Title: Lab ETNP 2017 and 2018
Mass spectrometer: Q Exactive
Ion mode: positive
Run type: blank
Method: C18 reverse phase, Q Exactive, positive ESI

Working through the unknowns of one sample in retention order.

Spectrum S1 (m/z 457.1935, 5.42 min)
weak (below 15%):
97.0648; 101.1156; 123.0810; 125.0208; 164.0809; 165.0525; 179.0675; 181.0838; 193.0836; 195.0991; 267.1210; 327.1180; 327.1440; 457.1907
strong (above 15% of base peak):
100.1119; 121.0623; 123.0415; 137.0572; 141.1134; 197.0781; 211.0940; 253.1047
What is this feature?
By mass alone: 141.1134 C6H13N4+, 100.1119 C6H14N+, 97.0648 C6H9O+.

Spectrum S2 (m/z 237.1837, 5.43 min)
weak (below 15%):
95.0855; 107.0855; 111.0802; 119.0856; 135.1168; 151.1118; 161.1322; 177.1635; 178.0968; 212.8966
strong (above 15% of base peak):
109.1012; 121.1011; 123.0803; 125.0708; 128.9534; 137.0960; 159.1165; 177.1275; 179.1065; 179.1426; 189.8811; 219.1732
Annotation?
C15H25O2+; most likely C15H24O2 as [M+H]+. No structure assigned.
Peaks:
- 95.0855 C7H11+
- 107.0855 C8H11+
- 109.1012 C8H13+
- 111.0802 C7H11O+
- 119.0856 C9H11+
- 121.1011 C9H13+
- 135.1168 C10H15+
- 137.0960 C9H13O+
- 151.1118 C10H15O+ (C5H10O lost)
- 159.1165 C12H15+ (C3H10O2 lost)
- 161.1322 C12H17+ (C3H8O2 lost)
- 177.1275 C12H17O+ (C3H8O lost)
- 177.1635 C13H21+ (C2H4O2 lost)
- 179.1065 C11H15O2+ (C4H10 lost)
- 179.1426 C12H19O+ (C3H6O lost)

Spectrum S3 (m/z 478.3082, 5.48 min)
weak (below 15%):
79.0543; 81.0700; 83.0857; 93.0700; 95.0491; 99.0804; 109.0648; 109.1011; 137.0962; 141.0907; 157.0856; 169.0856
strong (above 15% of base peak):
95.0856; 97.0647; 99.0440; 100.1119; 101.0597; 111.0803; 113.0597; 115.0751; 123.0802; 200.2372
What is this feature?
By mass alone: 137.0962 C9H13O+, 115.0751 C6H11O2+, 113.0597 C6H9O2+, 111.0803 C7H11O+, 109.1011 C8H13+, 109.0648 C7H9O+, 101.0597 C5H9O2+, 100.1119 C6H14N+, 99.0804 C6H11O+, 99.0440 C5H7O2+, 97.0647 C6H9O+, 95.0856 C7H11+, 95.0491 C6H7O+, 93.0700 C7H9+, 83.0857 C6H11+, 81.0700 C6H9+, 79.0543 C6H7+. Formula candidates: C27H45NO4P+ (100% of fragment height).

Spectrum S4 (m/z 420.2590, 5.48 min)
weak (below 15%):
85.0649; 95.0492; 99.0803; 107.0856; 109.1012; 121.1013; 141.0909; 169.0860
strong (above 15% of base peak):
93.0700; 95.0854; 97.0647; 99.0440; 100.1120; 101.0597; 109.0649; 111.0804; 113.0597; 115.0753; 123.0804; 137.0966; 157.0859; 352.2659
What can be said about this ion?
Tentative composition C20H38NO8+.
Peaks:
- 85.0649 C5H9O+
- 93.0700 C7H9+
- 95.0492 C6H7O+
- 95.0854 C7H11+
- 97.0647 C6H9O+
- 99.0440 C5H7O2+
- 99.0803 C6H11O+
- 101.0597 C5H9O2+
- 107.0856 C8H11+
- 109.0649 C7H9O+
- 109.1012 C8H13+
- 111.0804 C7H11O+
- 113.0597 C6H9O2+
- 115.0753 C6H11O2+
- 121.1013 C9H13+
- 137.0966 C9H13O+
- 141.0909 C8H13O2+
- 157.0859 C8H13O3+
- 169.0860 C9H13O3+

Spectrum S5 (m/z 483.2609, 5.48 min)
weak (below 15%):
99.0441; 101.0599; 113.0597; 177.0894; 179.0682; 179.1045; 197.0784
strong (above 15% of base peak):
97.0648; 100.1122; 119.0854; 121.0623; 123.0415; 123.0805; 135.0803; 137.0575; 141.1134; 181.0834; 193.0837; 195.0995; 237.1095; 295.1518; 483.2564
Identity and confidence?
By mass alone: 141.1134 C6H13N4+, 135.0803 C9H11O+, 119.0854 C9H11+, 113.0597 C6H9O2+, 101.0599 C5H9O2+, 100.1122 C6H14N+, 99.0441 C5H7O2+, 97.0648 C6H9O+.

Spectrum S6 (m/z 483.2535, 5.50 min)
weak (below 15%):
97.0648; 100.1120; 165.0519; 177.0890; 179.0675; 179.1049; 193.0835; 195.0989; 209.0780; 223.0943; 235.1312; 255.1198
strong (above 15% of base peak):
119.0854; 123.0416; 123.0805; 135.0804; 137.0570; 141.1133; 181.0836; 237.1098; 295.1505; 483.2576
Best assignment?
By mass alone: 141.1133 C6H13N4+, 135.0804 C9H11O+, 119.0854 C9H11+, 100.1120 C6H14N+, 97.0648 C6H9O+. Formula candidates: C25H35N6O2S+ (100% of fragment height).

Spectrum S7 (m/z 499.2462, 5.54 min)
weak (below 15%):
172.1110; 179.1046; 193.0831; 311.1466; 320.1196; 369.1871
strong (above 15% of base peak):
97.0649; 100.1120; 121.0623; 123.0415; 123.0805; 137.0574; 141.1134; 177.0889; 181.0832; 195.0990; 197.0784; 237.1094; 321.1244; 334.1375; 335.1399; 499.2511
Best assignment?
By mass alone: 141.1134 C6H13N4+, 100.1120 C6H14N+, 97.0649 C6H9O+.

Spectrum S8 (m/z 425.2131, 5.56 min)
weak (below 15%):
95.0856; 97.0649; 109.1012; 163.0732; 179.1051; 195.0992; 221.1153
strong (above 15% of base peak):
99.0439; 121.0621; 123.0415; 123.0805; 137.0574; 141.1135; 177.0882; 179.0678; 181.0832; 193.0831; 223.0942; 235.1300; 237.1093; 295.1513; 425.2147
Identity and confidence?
C20H34NaO8+; most likely C20H34O8 as [M+Na]+. No structure assigned.
Peaks:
- 95.0856 C7H11+
- 97.0649 C6H9O+
- 99.0439 C5H7O2+
- 109.1012 C8H13+
- 121.0621 C6H10NaO+
- 123.0415 C5H8NaO2+
- 137.0574 C6H10NaO2+
- 163.0732 C8H12NaO2+
- 177.0882 C9H14NaO2+
- 179.0678 C8H12NaO3+
- 179.1051 C9H16NaO2+
- 181.0832 C8H14NaO3+
- 193.0831 C9H14NaO3+
- 195.0992 C9H16NaO3+
- 221.1153 C11H18NaO3+
- 223.0942 C10H16NaO4+
- 235.1300 C12H20NaO3+
- 237.1093 C11H18NaO4+
- 295.1513 C14H24NaO5+
- 425.2147 precursor

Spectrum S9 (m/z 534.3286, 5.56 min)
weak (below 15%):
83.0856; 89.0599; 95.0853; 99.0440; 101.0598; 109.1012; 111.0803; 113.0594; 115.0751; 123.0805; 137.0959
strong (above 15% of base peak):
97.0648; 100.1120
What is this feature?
By mass alone: 113.0594 C6H9O2+, 111.0803 C7H11O+, 101.0598 C5H9O2+, 100.1120 C6H14N+, 99.0440 C5H7O2+, 97.0648 C6H9O+, 83.0856 C6H11+. Formula candidates: C26H48NO10+ (97% of fragment height).

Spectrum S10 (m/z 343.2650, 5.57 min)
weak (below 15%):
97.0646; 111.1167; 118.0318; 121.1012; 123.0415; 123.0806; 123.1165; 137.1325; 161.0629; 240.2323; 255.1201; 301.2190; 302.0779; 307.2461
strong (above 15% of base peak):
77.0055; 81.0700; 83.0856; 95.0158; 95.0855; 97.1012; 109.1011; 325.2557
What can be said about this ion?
C20H39O2S+; most likely C20H38O2S as [M+H]+. No structure assigned.
Peaks:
- 77.0055 C2H5OS+
- 81.0700 C6H9+
- 83.0856 C6H11+
- 95.0158 C2H7O2S+
- 95.0855 C7H11+
- 97.0646 C6H9O+
- 97.1012 C7H13+
- 109.1011 C8H13+
- 111.1167 C8H15+
- 121.1012 C9H13+
- 123.1165 C9H15+
- 137.1325 C10H17+
- 161.0629 C7H13O2S+
- 301.2190 C17H33O2S+ (C3H6 lost)
- 307.2461 C20H35S+ (2 H2O lost)
- 325.2557 C20H37OS+ (H2O lost)
Ranked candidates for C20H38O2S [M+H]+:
- CCCCCC=CCC=CCCCCCCCCS(=O)CCO (in silico) 0.18
- none of these 0.82

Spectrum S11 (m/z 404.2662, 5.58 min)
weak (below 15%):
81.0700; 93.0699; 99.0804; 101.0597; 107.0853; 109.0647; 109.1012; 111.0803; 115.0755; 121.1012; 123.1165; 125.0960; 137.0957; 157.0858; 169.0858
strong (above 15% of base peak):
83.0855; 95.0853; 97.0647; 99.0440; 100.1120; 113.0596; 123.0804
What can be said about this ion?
By mass alone: 157.0858 C8H13O3+, 125.0960 C8H13O+, 123.1165 C9H15+, 121.1012 C9H13+, 115.0755 C6H11O2+, 113.0596 C6H9O2+, 111.0803 C7H11O+, 109.1012 C8H13+, 109.0647 C7H9O+, 107.0853 C8H11+, 101.0597 C5H9O2+, 100.1120 C6H14N+, 99.0804 C6H11O+, 99.0440 C5H7O2+, 97.0647 C6H9O+, 95.0853 C7H11+, 93.0699 C7H9+, 83.0855 C6H11+, 81.0700 C6H9+.

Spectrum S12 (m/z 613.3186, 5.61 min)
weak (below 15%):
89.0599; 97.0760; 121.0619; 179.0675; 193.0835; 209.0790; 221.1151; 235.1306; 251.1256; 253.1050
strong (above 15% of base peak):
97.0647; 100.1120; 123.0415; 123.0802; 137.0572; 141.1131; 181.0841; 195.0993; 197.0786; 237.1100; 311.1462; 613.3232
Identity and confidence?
By mass alone: 141.1131 C6H13N4+, 100.1120 C6H14N+, 97.0760 C5H9N2+, 97.0647 C6H9O+, 89.0599 C4H9O2+.

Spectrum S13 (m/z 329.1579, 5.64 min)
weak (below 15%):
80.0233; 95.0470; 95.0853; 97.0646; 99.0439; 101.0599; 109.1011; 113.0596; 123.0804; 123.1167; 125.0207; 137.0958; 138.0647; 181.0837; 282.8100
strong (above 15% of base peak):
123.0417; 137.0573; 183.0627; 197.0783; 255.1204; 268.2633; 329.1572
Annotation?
C14H26NaO7+; most likely C14H26O7 as [M+Na]+. No structure assigned.
Peaks:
- 95.0470 C4H8NaO+
- 95.0853 C7H11+
- 97.0646 C6H9O+
- 99.0439 C5H7O2+
- 101.0599 C5H9O2+
- 109.1011 C8H13+
- 113.0596 C6H9O2+
- 123.0417 C5H8NaO2+
- 123.1167 C9H15+
- 125.0207 C4H6NaO3+
- 137.0573 C6H10NaO2+
- 137.0958 C9H13O+
- 181.0837 C8H14NaO3+
- 183.0627 C7H12NaO4+
- 197.0783 C8H14NaO4+
- 255.1204 C11H20NaO5+ (C3H6O2 lost)
- 329.1572 precursor

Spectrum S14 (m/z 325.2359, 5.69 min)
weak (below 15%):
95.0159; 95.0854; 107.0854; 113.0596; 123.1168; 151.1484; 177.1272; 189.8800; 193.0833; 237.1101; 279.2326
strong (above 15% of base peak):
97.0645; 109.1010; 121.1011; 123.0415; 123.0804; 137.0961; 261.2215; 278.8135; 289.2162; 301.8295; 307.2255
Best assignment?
Losses from the precursor: H2O to 307.2255. By mass alone: 151.1484 C11H19+, 137.0961 C9H13O+, 123.1168 C9H15+, 121.1011 C9H13+, 113.0596 C6H9O2+, 109.1010 C8H13+, 107.0854 C8H11+, 97.0645 C6H9O+, 95.0854 C7H11+.

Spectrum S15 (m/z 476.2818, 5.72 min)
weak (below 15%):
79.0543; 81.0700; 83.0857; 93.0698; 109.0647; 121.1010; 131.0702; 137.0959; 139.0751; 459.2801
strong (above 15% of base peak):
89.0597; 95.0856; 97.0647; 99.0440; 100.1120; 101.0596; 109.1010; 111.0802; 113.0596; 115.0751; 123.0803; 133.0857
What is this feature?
By mass alone: 137.0959 C9H13O+, 133.0857 C6H13O3+, 131.0702 C6H11O3+, 121.1010 C9H13+, 115.0751 C6H11O2+, 113.0596 C6H9O2+, 111.0802 C7H11O+, 109.1010 C8H13+, 109.0647 C7H9O+, 101.0596 C5H9O2+, 100.1120 C6H14N+, 99.0440 C5H7O2+, 97.0647 C6H9O+, 95.0856 C7H11+, 93.0698 C7H9+, 89.0597 C4H9O2+, 83.0857 C6H11+, 81.0700 C6H9+, 79.0543 C6H7+. Possible markers: 133.0857 (polyethylene glycol unit), 89.0597 (polyethylene glycol unit).

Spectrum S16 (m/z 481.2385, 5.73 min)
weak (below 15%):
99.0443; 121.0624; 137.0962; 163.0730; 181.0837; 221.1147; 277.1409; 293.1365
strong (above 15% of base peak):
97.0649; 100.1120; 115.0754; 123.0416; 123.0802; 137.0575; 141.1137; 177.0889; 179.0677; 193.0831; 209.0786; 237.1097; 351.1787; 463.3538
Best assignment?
By mass alone: 141.1137 C6H13N4+, 137.0962 C9H13O+, 115.0754 C6H11O2+, 100.1120 C6H14N+, 99.0443 C5H7O2+, 97.0649 C6H9O+.

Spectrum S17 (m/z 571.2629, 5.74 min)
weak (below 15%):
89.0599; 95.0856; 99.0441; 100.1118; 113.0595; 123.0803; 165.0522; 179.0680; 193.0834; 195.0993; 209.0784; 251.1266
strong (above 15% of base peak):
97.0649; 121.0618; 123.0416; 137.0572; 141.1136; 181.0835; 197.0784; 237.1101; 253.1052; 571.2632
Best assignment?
By mass alone: 141.1136 C6H13N4+, 113.0595 C6H9O2+, 100.1118 C6H14N+, 99.0441 C5H7O2+, 97.0649 C6H9O+, 95.0856 C7H11+, 89.0599 C4H9O2+.

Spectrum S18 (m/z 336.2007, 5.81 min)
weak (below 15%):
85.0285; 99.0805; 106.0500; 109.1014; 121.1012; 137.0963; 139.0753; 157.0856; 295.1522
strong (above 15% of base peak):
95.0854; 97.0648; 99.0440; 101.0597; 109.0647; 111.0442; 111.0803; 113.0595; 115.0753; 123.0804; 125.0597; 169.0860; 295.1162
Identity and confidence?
C15H30NO7+; most likely C15H26O7 as [M+NH4]+. No structure assigned.
Peaks:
- 85.0285 C4H5O2+
- 95.0854 C7H11+
- 97.0648 C6H9O+
- 99.0440 C5H7O2+
- 99.0805 C6H11O+
- 101.0597 C5H9O2+
- 109.0647 C7H9O+
- 109.1014 C8H13+
- 111.0442 C6H7O2+
- 111.0803 C7H11O+
- 113.0595 C6H9O2+
- 115.0753 C6H11O2+
- 121.1012 C9H13+
- 125.0597 C7H9O2+
- 137.0963 C9H13O+
- 139.0753 C8H11O2+
- 157.0856 C8H13O3+
- 169.0860 C9H13O3+

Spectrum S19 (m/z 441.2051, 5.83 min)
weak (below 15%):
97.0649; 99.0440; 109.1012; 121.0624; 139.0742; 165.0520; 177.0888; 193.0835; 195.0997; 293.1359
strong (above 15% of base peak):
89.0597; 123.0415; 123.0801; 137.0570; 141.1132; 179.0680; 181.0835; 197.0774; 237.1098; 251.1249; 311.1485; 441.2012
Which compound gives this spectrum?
Likely magnesium adduct ion: MgC17H34N2O8Na+.

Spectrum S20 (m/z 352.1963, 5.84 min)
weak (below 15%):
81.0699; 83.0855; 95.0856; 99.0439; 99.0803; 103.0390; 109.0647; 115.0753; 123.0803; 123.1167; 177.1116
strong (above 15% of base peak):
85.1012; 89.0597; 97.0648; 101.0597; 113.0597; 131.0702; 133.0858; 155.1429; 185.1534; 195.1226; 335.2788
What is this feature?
C15H30NO8+; most likely C15H26O8 as [M+NH4]+. No structure assigned. A better scan would help confirm this.
Peaks:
- 81.0699 C6H9+
- 83.0855 C6H11+
- 85.1012 C6H13+
- 89.0597 C4H9O2+
- 95.0856 C7H11+
- 97.0648 C6H9O+
- 99.0439 C5H7O2+
- 99.0803 C6H11O+
- 101.0597 C5H9O2+
- 103.0390 C4H7O3+
- 109.0647 C7H9O+
- 113.0597 C6H9O2+
- 115.0753 C6H11O2+
- 123.1167 C9H15+
- 131.0702 C6H11O3+
- 133.0858 C6H13O3+
- 155.1429 C10H19O+
- 177.1116 C8H17O4+
- 185.1534 C11H21O2+
- 195.1226 C8H19O5+

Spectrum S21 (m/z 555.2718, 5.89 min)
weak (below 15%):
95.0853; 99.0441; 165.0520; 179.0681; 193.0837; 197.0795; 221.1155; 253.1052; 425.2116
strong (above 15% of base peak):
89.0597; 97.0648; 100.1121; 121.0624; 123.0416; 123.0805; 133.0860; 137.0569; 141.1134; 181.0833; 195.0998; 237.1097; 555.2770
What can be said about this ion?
By mass alone: 141.1134 C6H13N4+, 133.0860 C6H13O3+, 100.1121 C6H14N+, 99.0441 C5H7O2+, 97.0648 C6H9O+, 95.0853 C7H11+, 89.0597 C4H9O2+. Possible markers: 133.0860 (polyethylene glycol unit), 89.0597 (polyethylene glycol unit).

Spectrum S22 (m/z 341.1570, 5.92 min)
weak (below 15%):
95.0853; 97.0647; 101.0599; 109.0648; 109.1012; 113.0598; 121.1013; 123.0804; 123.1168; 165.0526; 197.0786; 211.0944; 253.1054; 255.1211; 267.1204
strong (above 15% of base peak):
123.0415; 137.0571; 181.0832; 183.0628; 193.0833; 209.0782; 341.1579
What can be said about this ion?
C15H26NaO7+; most likely C15H26O7 as [M+Na]+. No structure assigned.
Peaks:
- 95.0853 C7H11+
- 97.0647 C6H9O+
- 101.0599 C5H9O2+
- 109.0648 C7H9O+
- 109.1012 C8H13+
- 113.0598 C6H9O2+
- 121.1013 C9H13+
- 123.0415 C5H8NaO2+
- 123.1168 C9H15+
- 137.0571 C6H10NaO2+
- 165.0526 C7H10NaO3+
- 181.0832 C8H14NaO3+
- 183.0628 C7H12NaO4+
- 193.0833 C9H14NaO3+
- 197.0786 C8H14NaO4+
- 209.0782 C9H14NaO4+
- 211.0944 C9H16NaO4+
- 253.1054 C11H18NaO5+ (C4H8O2 lost)
- 255.1211 C11H20NaO5+ (C4H6O2 lost)
- 267.1204 C12H20NaO5+ (C3H6O2 lost)
- 341.1579 precursor
